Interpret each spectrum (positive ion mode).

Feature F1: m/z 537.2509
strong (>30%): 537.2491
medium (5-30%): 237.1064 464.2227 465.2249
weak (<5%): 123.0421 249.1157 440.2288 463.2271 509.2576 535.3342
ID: Likely formula C32H32N4O4 ([M+H]+, ion C32H33N4O4+). A better scan would help confirm this. RT = 7.5 min.
Peaks:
- 537.2491 C32H33N4O4+ (precursor)
- 509.2576 C31H33N4O3+ loss of CO
- 464.2227 C31H30NO3+ loss of CH3N3O
- 440.2288 C29H30NO3+ loss of C3H3N3O
Ranked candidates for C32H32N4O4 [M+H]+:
- C=Cc1c(C)c2cc3nc(cc4[nH]c(cc5nc(cc1[nH]2)C(C)=C5CC)c(C)c4C(=O)O)C(CCC(=O)O)=C3C 0.08
- CCC1=C(C)C2=CC3=NC(=CC4=NC(=CC5=NC(=CC1=N2)C(C)=C5)C(C)=C4CCC(=O)O)C(CCC(=O)O)=C3C 0.04
- something else 0.88

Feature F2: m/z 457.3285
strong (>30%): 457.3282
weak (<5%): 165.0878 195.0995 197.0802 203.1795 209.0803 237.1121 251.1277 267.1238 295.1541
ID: Best ion formula, uncertain: C27H46NaO4+. A better scan would help confirm this. RT = 6.9 min.
Peaks:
- 457.3282 C27H46NaO4+ (precursor)
- 195.0995 C9H16NaO3+

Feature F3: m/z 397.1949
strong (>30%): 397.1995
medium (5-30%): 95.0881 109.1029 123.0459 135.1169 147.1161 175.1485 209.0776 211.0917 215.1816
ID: Small ions: 109.1029 C8H13+. Candidate ion formulas, none certain: C23H29N2O2S+ (score 0.15, explains 89%). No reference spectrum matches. RT = 6.5 min

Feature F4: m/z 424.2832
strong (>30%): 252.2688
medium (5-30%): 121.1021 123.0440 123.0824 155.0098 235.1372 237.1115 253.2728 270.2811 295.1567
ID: Best ion formula, uncertain: C20H43NO6P+. A better scan would help confirm this. RT = 6.3 min.
Peaks:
- 270.2811 C17H36NO+
- 252.2688 C17H34N+
- 155.0098 C3H8O5P+
- 123.0824 C8H11O+
- 121.1021 C9H13+

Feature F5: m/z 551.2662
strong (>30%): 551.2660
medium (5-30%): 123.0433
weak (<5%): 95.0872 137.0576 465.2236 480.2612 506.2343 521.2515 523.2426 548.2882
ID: Best ion formula, uncertain: C33H35N4O4+. A better scan would help confirm this. RT = 6.8 min.
Peaks:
- 551.2660 C33H35N4O4+ (precursor)
- 523.2426 C31H31N4O4+ loss of C2H4
- 480.2612 C32H34NO3+ loss of CHN3O
- 465.2236 C30H29N2O3+ loss of C3H6N2O
- 137.0576 C3H9N2O4+
- 95.0872 C7H11+

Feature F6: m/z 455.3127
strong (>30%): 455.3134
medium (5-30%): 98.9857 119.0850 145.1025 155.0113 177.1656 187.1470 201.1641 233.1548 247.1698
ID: Best ion formula, uncertain: C27H44NaO4+. A better scan would help confirm this. RT = 6.6 min.
Peaks:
- 455.3134 C27H44NaO4+ (precursor)
- 177.1656 C13H21+
- 145.1025 C11H13+
Ranked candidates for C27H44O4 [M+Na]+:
- Calcitetrol, C=C1C(=CC=C2CCCC3(C)C2CCC3C(C)CCC(O)C(C)(C)O)CC(O)CC1O 0.14
- something else 0.86

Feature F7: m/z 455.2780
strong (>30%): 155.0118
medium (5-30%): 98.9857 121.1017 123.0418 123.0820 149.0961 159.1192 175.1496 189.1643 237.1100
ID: Best ion formula, uncertain: C26H40NaO5+. A better scan would help confirm this. RT = 6.5 min.
Peaks:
- 175.1496 C13H19+
- 159.1192 C12H15+
- 123.0820 C8H11O+
- 121.1017 C9H13+

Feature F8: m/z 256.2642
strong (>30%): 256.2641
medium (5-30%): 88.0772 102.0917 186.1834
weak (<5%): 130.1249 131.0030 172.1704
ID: Tentatively amylamine-C11:0, CCCCCCCCCCC(=O)NCCCCC or a related isomer (C16H33NO, [M+H]+). RT = 7.7 min.
Peaks:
- 256.2641 C16H34NO+ (precursor)
- 172.1704 C10H22NO+ loss of C6H12
- 130.1249 C7H16NO+
- 102.0917 C5H12NO+
- 88.0772 C4H10NO+
Ranked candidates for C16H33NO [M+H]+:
- N-hexyldecanamide, CCCCCCCCCC(=O)NCCCCCC 0.30
- amylamine-C11:0, CCCCCCCCCCC(=O)NCCCCC 0.15
- N-tetradecylacetamide, CCCCCCCCCCCCCCNC(C)=O 0.05
- N-dodecylbutanamide, CCCCCCCCCCCCNC(=O)CCC 0.04
- something else 0.46

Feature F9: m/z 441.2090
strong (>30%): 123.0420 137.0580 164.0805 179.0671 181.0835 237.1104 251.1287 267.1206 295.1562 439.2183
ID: Likely formula C20H34O9 ([M+Na]+, ion C20H34NaO9+). A better scan would help confirm this. RT = 7.6 min.
Peaks:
- 267.1206 C12H20NaO5+
- 181.0835 C8H14NaO3+
- 179.0671 C8H12NaO3+
- 137.0580 C6H10NaO2+

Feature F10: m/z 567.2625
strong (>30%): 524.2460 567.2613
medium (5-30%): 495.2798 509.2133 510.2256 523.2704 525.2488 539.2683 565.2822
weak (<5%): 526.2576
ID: Neutral losses: CO to 539.2683, CO2 to 523.2704. Candidate ion formulas, none certain: C33H35N4O5+ (score 0.08, explains 90%). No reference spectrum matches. RT = 7.9 min

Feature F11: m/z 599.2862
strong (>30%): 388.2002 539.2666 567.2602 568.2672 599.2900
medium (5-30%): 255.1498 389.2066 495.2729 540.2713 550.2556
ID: Likely formula C34H38N4O6 ([M+H]+, ion C34H39N4O6+). Likely class: Tetrapyrroles and derivatives. A better scan would help confirm this. RT = 6.9 min.
Peaks:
- 599.2900 C34H39N4O6+ (precursor)
- 567.2602 C33H35N4O5+ loss of CH4O
- 539.2666 C32H35N4O4+ loss of C2H4O2
Ranked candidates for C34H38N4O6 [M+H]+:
- CCc1c2[nH]c(c1C)C=c1[nH]c(c(C)c1=CO)C=C1NC(C3=c4[nH]c(c(C)c4C(=O)C3C(=O)OC)=C2)C(CCC(=O)O)C1C 0.11
- CCc1c2[nH]c(c1=CO)=Cc1[nH]c(c(C)c1C)C=C1NC(C3=c4[nH]c(c(C)c4C(=O)C3C(=O)OC)=C2)C(CCC(=O)O)C1C 0.06
- something else 0.83

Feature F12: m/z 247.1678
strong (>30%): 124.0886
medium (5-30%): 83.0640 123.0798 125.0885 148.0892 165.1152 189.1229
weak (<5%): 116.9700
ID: Best ion formula, uncertain: C12H19N6+. RT = 8.2 min.
Peaks:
- 165.1152 C8H13N4+ loss of C4H6N2
- 148.0892 C8H10N3+ loss of C4H9N3
- 124.0886 C6H10N3+

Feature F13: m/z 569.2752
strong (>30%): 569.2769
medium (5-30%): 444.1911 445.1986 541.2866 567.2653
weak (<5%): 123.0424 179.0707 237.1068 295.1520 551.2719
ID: Likely formula C33H36N4O5 ([M+H]+, ion C33H37N4O5+). A better scan would help confirm this. RT = 6.4 min.
Peaks:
- 569.2769 C33H37N4O5+ (precursor)
- 551.2719 C33H35N4O4+ loss of H2O
- 541.2866 C32H37N4O4+ loss of CO
- 445.1986 C30H25N2O2+
- 444.1911 C26H26N3O4+
- 295.1520 C23H19+
- 179.0707 C10H11O3+
Ranked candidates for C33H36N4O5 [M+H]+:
- C=CC1C2=Cc3[nH]c(c(CCC(=O)O)c3C)C=c3[nH]c(c(C)c3CCC(=O)O)=Cc3[nH]c(c(=CO)c3C)=CC(=C1C)N2 0.15
- C=Cc1c2[nH]c(c1C)C=C1NC(Cc3[nH]c(c(CCC(=O)O)c3C)C=c3[nH]c(c(C)c3CCC(=O)O)=C2)C(C)=C1C=O 0.12
- C=Cc1c2[nH]c(c1C)C=c1[nH]c(c(CCC(=O)O)c1C)=Cc1[nH]c(c(C)c1CCC(=O)O)C=c1[nH]c(c(C)c1CO)=C2 0.03
- something else 0.70

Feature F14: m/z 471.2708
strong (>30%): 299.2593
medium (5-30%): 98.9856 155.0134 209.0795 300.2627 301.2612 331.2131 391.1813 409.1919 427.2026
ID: Likely the lipid LPG 15:0 (C21H43O9P, [M+H]+). RT = 6.3 min.
Peaks:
- 331.2131 C17H31O6+
- 299.2593 C18H35O3+
- 98.9856 H4O4P+

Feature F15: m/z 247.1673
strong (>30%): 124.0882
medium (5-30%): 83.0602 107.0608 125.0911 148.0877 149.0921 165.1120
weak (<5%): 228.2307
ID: Best ion formula, uncertain: C12H19N6+. RT = 8.8 min.
Peaks:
- 148.0877 C8H10N3+ loss of C4H9N3
- 124.0882 C6H10N3+
- 107.0608 C6H7N2+
- 83.0602 C4H7N2+

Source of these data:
Organism or sample type: Ceratotherium simum simum
Acquired on: maXis
Preparation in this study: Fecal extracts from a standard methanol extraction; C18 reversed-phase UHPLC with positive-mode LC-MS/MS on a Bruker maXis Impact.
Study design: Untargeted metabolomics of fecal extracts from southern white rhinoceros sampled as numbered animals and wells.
Run details: method: C18 RP-UHPLC, positive mode, Bruker maXis Impact; material: feces; extract: methanol
Study: SD Zoo - TheWilds - Maxis
